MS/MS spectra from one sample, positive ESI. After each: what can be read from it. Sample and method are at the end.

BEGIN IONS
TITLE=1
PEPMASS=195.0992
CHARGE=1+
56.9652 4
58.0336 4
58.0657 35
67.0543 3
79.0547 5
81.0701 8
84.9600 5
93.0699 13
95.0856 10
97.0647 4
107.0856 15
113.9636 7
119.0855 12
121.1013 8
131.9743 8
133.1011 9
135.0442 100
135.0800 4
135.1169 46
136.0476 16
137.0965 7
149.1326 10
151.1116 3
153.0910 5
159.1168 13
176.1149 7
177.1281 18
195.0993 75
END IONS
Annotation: Tentative composition C9H16NaO3+. This spectrum alone may not be enough to confirm it. tR 3.2 min.

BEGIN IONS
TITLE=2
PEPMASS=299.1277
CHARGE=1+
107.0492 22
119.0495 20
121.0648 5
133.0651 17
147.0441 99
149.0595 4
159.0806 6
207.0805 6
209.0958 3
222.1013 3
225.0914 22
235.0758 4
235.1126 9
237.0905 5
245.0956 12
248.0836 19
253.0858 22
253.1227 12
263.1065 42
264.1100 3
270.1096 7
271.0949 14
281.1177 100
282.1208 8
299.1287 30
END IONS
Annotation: Likely Enterolactone, O=C1OCC(Cc2cccc(O)c2)C1Cc1cccc(O)c1 (C18H18O4, [M+H]+). Confidence 0.74. tR 3.4 min.
Assigned peaks: m/z 107.0492 C7H7O+ (*Cc1cccc(O)c1) | m/z 119.0495 C8H7O+ | m/z 121.0648 C8H9O+ | m/z 133.0651 C9H9O+ | m/z 147.0441 C9H7O2+ | m/z 149.0595 C9H9O2+ | m/z 159.0806 C11H11O+ | m/z 207.0805 C15H11O+ (C3H8O3 lost) | m/z 225.0914 C15H13O2+ (C3H6O2 lost) | m/z 235.0758 C16H11O2+ (C2H8O2 lost) | m/z 235.1126 C17H15O+ (CH2O2 + H2O lost) | m/z 237.0905 C16H13O2+ (C2H6O2 lost) | m/z 245.0956 C18H13O+ (3 H2O lost) | m/z 248.0836 C17H12O2+• | m/z 253.0858 C16H13O3+ (C2H6O lost) | m/z 253.1227 C17H17O2+ (CH2O2 lost) | m/z 263.1065 C18H15O2+ (2 H2O lost) | m/z 281.1177 C18H17O3+ (H2O lost) | m/z 299.1287 C18H19O4+ precursor
Chance of each structure for C18H18O4 [M+H]+: Enterolactone, O=C1OCC(Cc2cccc(O)c2)C1Cc1cccc(O)c1: 0.74 | none of these: 0.26

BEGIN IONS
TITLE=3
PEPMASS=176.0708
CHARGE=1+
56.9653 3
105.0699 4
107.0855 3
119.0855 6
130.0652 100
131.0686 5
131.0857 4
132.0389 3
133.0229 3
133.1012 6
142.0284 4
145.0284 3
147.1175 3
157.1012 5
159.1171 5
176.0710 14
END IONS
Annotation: Likely Indole-3-acetic acid, O=C(O)Cc1c[nH]c2ccccc12 (C10H9NO2, [M+H]+). Likely class: Indoles and derivatives. Confidence 0.73. tR 3.1 min.
Assigned peaks: m/z 130.0652 C9H8N+ indolylmethyl (quinolinium) | m/z 176.0710 C10H10NO2+ precursor
Chance of each structure for C10H9NO2 [M+H]+: Indole-3-acetic acid, O=C(O)Cc1c[nH]c2ccccc12: 0.73 | none of these: 0.27

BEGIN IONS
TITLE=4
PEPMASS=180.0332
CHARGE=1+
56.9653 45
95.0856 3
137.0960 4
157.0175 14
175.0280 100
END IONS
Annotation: Probably not a sample metabolite as such: calcium adduct ion, CaC7H10NO2+. Confidence 0.60. tR 3.2 min.

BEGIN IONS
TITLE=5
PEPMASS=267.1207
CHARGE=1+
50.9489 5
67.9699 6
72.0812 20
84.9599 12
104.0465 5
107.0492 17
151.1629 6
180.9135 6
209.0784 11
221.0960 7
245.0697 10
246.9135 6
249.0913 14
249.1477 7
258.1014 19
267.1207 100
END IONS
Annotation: Tentative composition C12H20NaO5+. Another ion of the same compound would help confirm this. tR 3.3 min.

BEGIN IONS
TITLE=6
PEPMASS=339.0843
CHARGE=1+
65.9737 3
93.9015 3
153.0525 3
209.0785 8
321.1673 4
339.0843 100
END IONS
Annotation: Tentative composition C17H16NaO6+. A better scan would help confirm this. tR 3.2 min.

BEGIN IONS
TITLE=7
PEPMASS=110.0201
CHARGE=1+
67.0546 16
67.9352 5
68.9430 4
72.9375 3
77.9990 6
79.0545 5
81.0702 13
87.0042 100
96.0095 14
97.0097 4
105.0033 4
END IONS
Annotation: Probably not a sample metabolite as such: magnesium adduct ion, MgC2H4N3O+. A better scan would help confirm this. Confidence 0.90. tR 3.3 min.

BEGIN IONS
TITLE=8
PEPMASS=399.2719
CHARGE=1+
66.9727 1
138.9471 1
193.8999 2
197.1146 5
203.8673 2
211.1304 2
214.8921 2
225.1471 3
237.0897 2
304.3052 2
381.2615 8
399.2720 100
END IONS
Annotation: Tentative composition C20H40NaO6+. Confidence 0.85. tR 3.2 min.
Assigned peaks: m/z 197.1146 C9H18NaO3+ | m/z 211.1304 C10H20NaO3+ | m/z 225.1471 C11H22NaO3+ | m/z 381.2615 C20H38NaO5+ (H2O lost) | m/z 399.2720 C20H40NaO6+ precursor

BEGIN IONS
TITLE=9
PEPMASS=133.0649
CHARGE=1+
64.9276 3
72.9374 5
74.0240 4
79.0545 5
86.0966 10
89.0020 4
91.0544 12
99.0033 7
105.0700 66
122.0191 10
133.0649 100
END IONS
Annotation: Neutral losses: CO to 105.0700, C2H2O to 91.0544. Low-mass fragments fit 105.0700 C8H9+, 91.0544 C7H7+, 86.0966 C5H12N+, 79.0545 C6H7+. Often a marker: 91.0544 (benzyl or tropylium); isomers are possible. tR 3.2 min.

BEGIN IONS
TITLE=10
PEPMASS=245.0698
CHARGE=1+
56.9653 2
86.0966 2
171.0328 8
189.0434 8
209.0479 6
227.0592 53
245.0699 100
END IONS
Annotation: Likely metal adduct ion. Confidence 0.92. tR 3.2 min.

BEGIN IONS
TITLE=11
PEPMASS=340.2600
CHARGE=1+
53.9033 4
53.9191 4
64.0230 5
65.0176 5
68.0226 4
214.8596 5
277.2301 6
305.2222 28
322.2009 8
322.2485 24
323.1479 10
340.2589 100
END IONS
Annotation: Tentative composition C18H34N3O3+. tR 3.2 min.

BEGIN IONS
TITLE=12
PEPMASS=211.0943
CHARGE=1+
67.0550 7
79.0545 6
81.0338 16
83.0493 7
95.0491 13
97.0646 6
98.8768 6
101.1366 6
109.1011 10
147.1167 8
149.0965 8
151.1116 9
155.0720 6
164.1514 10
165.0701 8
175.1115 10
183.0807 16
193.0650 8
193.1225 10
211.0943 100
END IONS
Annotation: Tentative composition C9H16NaO4+. tR 3.2 min.

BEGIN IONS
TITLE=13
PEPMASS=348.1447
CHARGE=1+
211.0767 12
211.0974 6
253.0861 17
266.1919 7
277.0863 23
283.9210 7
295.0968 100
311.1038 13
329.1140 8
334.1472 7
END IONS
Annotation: Ion C18H22NO6+, likely [M+NH4]+ of C18H18O6; structure open. Confidence 0.82. tR 3.2 min.
Assigned peaks: m/z 211.0974 C11H15O4+ | m/z 253.0861 C16H13O3+ (C2H9NO3 lost) | m/z 277.0863 C18H13O3+ (H9NO3 lost) | m/z 295.0968 C18H15O4+ (2 H2O + NH3 lost)
Chance of each structure for C18H18O6 [M+NH4]+: O=C(O)CCc1ccc(O)c(-c2cc(CCC(=O)O)ccc2O)c1: 0.11 | none of these: 0.89

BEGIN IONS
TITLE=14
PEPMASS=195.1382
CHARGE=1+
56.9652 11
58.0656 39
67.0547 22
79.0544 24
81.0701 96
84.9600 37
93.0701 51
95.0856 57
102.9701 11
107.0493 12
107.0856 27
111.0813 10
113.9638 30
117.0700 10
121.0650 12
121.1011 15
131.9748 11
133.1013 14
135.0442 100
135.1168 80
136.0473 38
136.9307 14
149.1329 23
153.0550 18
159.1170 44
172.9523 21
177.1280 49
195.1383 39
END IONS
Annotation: Ion formula C12H19O2+; adduct and structure open. Confidence 1.00. tR 3.1 min.
Assigned peaks: m/z 67.0547 C5H7+ | m/z 79.0544 C6H7+ | m/z 81.0701 C6H9+ | m/z 93.0701 C7H9+ | m/z 95.0856 C7H11+ | m/z 107.0493 C7H7O+ (C5H12O lost) | m/z 107.0856 C8H11+ (C4H8O2 lost) | m/z 111.0813 C7H11O+ (C5H8O lost) | m/z 117.0700 C9H9+ (C3H10O2 lost) | m/z 121.0650 C8H9O+ (C4H10O lost) | m/z 121.1011 C9H13+ (C3H6O2 lost) | m/z 133.1013 C10H13+ (C2H6O2 lost) | m/z 135.1168 C10H15+ (C2H4O2 lost) | m/z 149.1329 C11H17+ (CH2O2 lost) | m/z 159.1170 C12H15+ (2 H2O lost) | m/z 177.1280 C12H17O+ (H2O lost) | m/z 195.1383 C12H19O2+ precursor

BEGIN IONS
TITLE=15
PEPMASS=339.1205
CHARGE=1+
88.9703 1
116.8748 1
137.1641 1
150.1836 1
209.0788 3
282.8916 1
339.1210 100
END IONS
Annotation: Tentative composition C18H20NaO5+. tR 3.2 min.

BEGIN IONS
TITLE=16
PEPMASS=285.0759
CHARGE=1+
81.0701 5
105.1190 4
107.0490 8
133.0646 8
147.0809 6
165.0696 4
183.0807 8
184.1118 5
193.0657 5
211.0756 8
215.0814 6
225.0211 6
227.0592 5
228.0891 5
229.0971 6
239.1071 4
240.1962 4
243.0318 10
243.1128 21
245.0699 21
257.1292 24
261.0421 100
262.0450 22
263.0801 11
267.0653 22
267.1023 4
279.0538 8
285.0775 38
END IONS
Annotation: Ion formula C16H13O5+; adduct and structure open. A better scan would help confirm this. Much of the strong signal is not assigned to this ion. tR 3.2 min.

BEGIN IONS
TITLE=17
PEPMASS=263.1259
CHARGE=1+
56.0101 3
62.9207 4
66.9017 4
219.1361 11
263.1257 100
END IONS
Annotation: Tentative composition C13H20NaO4+. tR 3.2 min.

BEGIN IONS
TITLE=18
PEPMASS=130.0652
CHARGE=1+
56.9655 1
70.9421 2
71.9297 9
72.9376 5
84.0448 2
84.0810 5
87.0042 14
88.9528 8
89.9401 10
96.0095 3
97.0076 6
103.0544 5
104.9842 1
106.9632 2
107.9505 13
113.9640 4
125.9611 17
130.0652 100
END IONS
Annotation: Tentative composition C9H8N+. tR 3.1 min.

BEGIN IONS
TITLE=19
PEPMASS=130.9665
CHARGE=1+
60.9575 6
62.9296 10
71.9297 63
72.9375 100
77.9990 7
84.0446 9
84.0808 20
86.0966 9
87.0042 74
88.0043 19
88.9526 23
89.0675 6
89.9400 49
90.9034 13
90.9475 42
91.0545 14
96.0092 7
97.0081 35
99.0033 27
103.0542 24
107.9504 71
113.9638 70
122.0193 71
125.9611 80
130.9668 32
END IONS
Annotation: Probably not a sample metabolite as such: iron adduct ion, FeC2H5NO2+. Confidence 0.97. tR 3.3 min.

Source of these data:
Organism or sample type: Ceratotherium simum simum (southern white rhinoceros)
Mass spectrometer: Q Exactive
This injection: method: C18 reverse phase, positive ESI, Q Exactive; extract: methanol-water (1:1); latitude and longitude as deposited: 32.88 N, 117.23 W; sex: female; material: feces; setting: zoo; health: healthy
Project: SD Zoo - Rhino fecal samples 2019
Repository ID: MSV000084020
